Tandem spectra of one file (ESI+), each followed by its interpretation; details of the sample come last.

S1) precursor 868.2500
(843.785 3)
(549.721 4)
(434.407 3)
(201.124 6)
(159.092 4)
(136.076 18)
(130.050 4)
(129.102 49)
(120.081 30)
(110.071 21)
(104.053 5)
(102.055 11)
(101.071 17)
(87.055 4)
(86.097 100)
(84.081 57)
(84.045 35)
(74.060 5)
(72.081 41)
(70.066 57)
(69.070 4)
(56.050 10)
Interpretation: Low-mass fragments fit 136.076 C8H10NO+, 120.081 C8H10N+, 110.071 C5H8N3+, 102.055 C4H8NO2+, 101.071 C4H9N2O+, 86.097 C5H12N+, 84.081 C5H10N+, 84.045 C4H6NO+, 74.060 C3H8NO+, 72.081 C4H10N+, 70.066 C4H8N+, 56.050 C3H6N+. Often a marker: 136.076 (tyrosine immonium), 120.081 (phenylalanine immonium), 110.071 (histidine immonium); isomers are possible. Formula: undetermined. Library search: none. Eluted at 4.3 min.

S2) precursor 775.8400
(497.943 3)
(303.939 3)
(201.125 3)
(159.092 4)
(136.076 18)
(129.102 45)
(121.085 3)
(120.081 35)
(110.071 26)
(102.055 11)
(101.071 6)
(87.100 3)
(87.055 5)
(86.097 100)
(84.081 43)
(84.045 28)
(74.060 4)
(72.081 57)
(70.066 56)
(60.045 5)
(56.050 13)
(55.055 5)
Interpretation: Low-mass fragments fit 136.076 C8H10NO+, 120.081 C8H10N+, 110.071 C5H8N3+, 102.055 C4H8NO2+, 101.071 C4H9N2O+, 86.097 C5H12N+, 84.081 C5H10N+, 84.045 C4H6NO+, 72.081 C4H10N+, 70.066 C4H8N+, 60.045 C2H6NO+, 56.050 C3H6N+, 55.055 C4H7+. Often a marker: 136.076 (tyrosine immonium), 120.081 (phenylalanine immonium), 110.071 (histidine immonium); isomers are possible. Formula: undetermined. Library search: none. Eluted at 4.4 min.

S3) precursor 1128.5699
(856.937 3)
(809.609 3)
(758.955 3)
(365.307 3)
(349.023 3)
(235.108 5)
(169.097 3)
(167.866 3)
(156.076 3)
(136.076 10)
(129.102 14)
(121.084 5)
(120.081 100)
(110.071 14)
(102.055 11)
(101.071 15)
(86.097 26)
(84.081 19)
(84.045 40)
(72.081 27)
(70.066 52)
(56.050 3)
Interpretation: Low-mass fragments fit 136.076 C8H10NO+, 120.081 C8H10N+, 110.071 C5H8N3+, 102.055 C4H8NO2+, 101.071 C4H9N2O+, 86.097 C5H12N+, 84.081 C5H10N+, 84.045 C4H6NO+, 72.081 C4H10N+, 70.066 C4H8N+. Often a marker: 120.081 (phenylalanine immonium), 86.097 (leucine or isoleucine immonium), 84.081 (lysine or pipecolate immonium); isomers are possible. Formula: undetermined. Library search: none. Eluted at 4.5 min.

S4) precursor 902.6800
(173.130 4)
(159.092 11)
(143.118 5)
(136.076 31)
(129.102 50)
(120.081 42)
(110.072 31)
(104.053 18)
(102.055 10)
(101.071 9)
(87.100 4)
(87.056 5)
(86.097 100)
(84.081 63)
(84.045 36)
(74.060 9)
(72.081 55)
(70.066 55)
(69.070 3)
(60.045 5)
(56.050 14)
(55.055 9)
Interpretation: Low-mass fragments fit 159.092 C10H11N2+, 136.076 C8H10NO+, 120.081 C8H10N+, 110.072 C5H8N3+, 102.055 C4H8NO2+, 101.071 C4H9N2O+, 87.056 C3H7N2O+, 86.097 C5H12N+, 84.081 C5H10N+, 84.045 C4H6NO+, 74.060 C3H8NO+, 72.081 C4H10N+, 70.066 C4H8N+, 60.045 C2H6NO+, 56.050 C3H6N+, 55.055 C4H7+. Often a marker: 136.076 (tyrosine immonium), 120.081 (phenylalanine immonium), 110.072 (histidine immonium); isomers are possible. Formula: undetermined. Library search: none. Eluted at 4.5 min.

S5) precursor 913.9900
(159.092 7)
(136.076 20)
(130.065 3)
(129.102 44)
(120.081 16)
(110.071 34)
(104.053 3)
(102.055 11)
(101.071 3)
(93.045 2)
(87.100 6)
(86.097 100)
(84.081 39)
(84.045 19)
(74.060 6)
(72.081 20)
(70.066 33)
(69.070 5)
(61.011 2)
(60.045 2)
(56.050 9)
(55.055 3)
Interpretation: Low-mass fragments fit 159.092 C10H11N2+, 136.076 C8H10NO+, 120.081 C8H10N+, 110.071 C5H8N3+, 102.055 C4H8NO2+, 86.097 C5H12N+, 84.081 C5H10N+, 84.045 C4H6NO+, 74.060 C3H8NO+, 72.081 C4H10N+, 70.066 C4H8N+, 69.070 C5H9+, 56.050 C3H6N+. Often a marker: 136.076 (tyrosine immonium), 120.081 (phenylalanine immonium), 110.071 (histidine immonium); isomers are possible. Formula: undetermined. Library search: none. Eluted at 4.9 min.

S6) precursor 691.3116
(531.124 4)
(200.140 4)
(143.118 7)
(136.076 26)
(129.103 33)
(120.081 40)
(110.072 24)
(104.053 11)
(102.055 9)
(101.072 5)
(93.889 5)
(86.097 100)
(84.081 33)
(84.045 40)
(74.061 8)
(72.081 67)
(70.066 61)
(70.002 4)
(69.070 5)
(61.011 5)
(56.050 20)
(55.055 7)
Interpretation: Low-mass fragments fit 143.118 C7H15N2O+, 136.076 C8H10NO+, 120.081 C8H10N+, 110.072 C5H8N3+, 102.055 C4H8NO2+, 101.072 C4H9N2O+, 86.097 C5H12N+, 84.081 C5H10N+, 84.045 C4H6NO+, 74.061 C3H8NO+, 72.081 C4H10N+, 70.066 C4H8N+, 56.050 C3H6N+, 55.055 C4H7+. Often a marker: 136.076 (tyrosine immonium), 120.081 (phenylalanine immonium), 110.072 (histidine immonium); isomers are possible. Formula: undetermined. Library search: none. Eluted at 5.2 min.

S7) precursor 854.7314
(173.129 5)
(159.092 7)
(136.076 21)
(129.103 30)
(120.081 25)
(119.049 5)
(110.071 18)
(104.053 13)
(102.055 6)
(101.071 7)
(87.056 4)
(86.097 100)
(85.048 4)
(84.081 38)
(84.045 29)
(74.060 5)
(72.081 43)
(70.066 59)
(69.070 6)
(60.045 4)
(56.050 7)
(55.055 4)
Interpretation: Low-mass fragments fit 173.129 C8H17N2O2+, 159.092 C10H11N2+, 136.076 C8H10NO+, 120.081 C8H10N+, 110.071 C5H8N3+, 102.055 C4H8NO2+, 101.071 C4H9N2O+, 86.097 C5H12N+, 84.081 C5H10N+, 84.045 C4H6NO+, 74.060 C3H8NO+, 72.081 C4H10N+, 70.066 C4H8N+, 69.070 C5H9+, 56.050 C3H6N+. Often a marker: 136.076 (tyrosine immonium), 120.081 (phenylalanine immonium), 110.071 (histidine immonium); isomers are possible. Formula: undetermined. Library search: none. Eluted at 5.3 min.

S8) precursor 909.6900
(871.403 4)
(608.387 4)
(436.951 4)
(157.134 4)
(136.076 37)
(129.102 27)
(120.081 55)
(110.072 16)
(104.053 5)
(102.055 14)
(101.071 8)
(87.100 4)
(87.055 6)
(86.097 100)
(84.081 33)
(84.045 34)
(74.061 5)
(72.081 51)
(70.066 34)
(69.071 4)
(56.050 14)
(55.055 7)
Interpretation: Low-mass fragments fit 136.076 C8H10NO+, 120.081 C8H10N+, 110.072 C5H8N3+, 102.055 C4H8NO2+, 101.071 C4H9N2O+, 87.055 C3H7N2O+, 86.097 C5H12N+, 84.081 C5H10N+, 84.045 C4H6NO+, 74.061 C3H8NO+, 72.081 C4H10N+, 70.066 C4H8N+, 56.050 C3H6N+, 55.055 C4H7+. Often a marker: 136.076 (tyrosine immonium), 120.081 (phenylalanine immonium), 110.072 (histidine immonium); isomers are possible. Formula: undetermined. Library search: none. Eluted at 5.4 min.

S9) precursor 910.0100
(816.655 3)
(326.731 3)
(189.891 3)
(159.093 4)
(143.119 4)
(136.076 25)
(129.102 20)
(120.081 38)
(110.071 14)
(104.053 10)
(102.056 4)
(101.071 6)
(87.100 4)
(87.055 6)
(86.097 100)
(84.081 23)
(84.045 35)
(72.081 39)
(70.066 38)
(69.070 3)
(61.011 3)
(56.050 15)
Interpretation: Low-mass fragments fit 136.076 C8H10NO+, 120.081 C8H10N+, 110.071 C5H8N3+, 101.071 C4H9N2O+, 87.055 C3H7N2O+, 86.097 C5H12N+, 84.081 C5H10N+, 84.045 C4H6NO+, 72.081 C4H10N+, 70.066 C4H8N+, 56.050 C3H6N+. Often a marker: 136.076 (tyrosine immonium), 120.081 (phenylalanine immonium), 86.097 (leucine or isoleucine immonium); isomers are possible. Formula: undetermined. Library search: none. Eluted at 5.4 min.

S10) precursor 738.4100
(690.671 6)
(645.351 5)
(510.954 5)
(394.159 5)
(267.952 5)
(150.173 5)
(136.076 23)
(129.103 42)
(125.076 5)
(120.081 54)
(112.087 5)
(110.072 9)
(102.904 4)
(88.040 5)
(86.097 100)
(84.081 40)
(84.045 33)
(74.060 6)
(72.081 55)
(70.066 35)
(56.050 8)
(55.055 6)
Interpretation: Low-mass fragments fit 136.076 C8H10NO+, 120.081 C8H10N+, 112.087 C5H10N3+, 88.040 C3H6NO2+, 86.097 C5H12N+, 84.081 C5H10N+, 84.045 C4H6NO+, 74.060 C3H8NO+, 72.081 C4H10N+, 70.066 C4H8N+, 56.050 C3H6N+, 55.055 C4H7+. Often a marker: 136.076 (tyrosine immonium), 120.081 (phenylalanine immonium), 86.097 (leucine or isoleucine immonium); isomers are possible. Formula: undetermined. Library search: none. Eluted at 5.4 min.

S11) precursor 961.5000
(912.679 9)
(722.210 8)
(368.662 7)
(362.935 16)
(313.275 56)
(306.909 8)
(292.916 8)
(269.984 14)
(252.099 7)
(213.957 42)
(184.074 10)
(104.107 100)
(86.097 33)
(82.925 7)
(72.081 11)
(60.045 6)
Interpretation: Low-mass fragments fit 104.107 C5H14NO+, 86.097 C5H12N+, 72.081 C4H10N+, 60.045 C2H6NO+. Often a marker: 104.107 (choline); isomers are possible. Formula: undetermined. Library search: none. Eluted at 6.2 min.

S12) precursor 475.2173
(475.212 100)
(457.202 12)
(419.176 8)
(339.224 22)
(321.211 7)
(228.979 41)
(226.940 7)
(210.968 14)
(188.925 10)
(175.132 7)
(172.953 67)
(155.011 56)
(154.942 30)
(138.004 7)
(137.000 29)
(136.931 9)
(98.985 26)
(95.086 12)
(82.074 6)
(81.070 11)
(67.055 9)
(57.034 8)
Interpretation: Low-mass fragments fit 95.086 C7H11+, 81.070 C6H9+, 67.055 C5H7+, 57.034 C3H5O+. Formula: undetermined. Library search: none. Eluted at 6.6 min.

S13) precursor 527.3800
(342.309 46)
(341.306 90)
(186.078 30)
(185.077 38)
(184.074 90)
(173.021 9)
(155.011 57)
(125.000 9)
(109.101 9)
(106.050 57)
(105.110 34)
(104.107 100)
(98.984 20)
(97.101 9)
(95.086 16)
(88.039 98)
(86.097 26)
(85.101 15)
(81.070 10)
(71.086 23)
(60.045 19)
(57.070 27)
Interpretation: Low-mass fragments fit 109.101 C8H13+, 106.050 C3H8NO3+, 104.107 C5H14NO+, 97.101 C7H13+, 95.086 C7H11+, 88.039 C3H6NO2+, 86.097 C5H12N+, 85.101 C6H13+, 81.070 C6H9+, 71.086 C5H11+, 60.045 C2H6NO+, 57.070 C4H9+. Often a marker: 104.107 (choline); isomers are possible. Formula: undetermined. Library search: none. Eluted at 6.9 min.

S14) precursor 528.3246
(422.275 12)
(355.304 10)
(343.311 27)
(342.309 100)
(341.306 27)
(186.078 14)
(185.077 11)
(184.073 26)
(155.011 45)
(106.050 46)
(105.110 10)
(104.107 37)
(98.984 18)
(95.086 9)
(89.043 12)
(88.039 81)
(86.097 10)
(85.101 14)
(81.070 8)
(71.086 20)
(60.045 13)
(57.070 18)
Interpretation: Low-mass fragments fit 106.050 C3H8NO3+, 104.107 C5H14NO+, 95.086 C7H11+, 88.039 C3H6NO2+, 86.097 C5H12N+, 85.101 C6H13+, 81.070 C6H9+, 71.086 C5H11+, 60.045 C2H6NO+, 57.070 C4H9+. Often a marker: 104.107 (choline); isomers are possible. Formula: undetermined. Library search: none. Eluted at 7.1 min.

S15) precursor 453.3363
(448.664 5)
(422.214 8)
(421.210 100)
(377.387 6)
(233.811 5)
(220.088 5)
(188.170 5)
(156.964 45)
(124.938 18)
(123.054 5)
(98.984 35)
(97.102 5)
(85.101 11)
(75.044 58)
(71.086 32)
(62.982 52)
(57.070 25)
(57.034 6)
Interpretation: Tentative composition C23H50O6P+. May be an in-source fragment. Eluted at 7.7 min.

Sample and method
Organism: Mus musculus
Acquired on: Q Exactive
Extract: methanol-water (1:1)
Method: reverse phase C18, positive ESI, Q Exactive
Study: ABX 3D Mouse Plates 1-16
Keywords: 3DMouse
Repository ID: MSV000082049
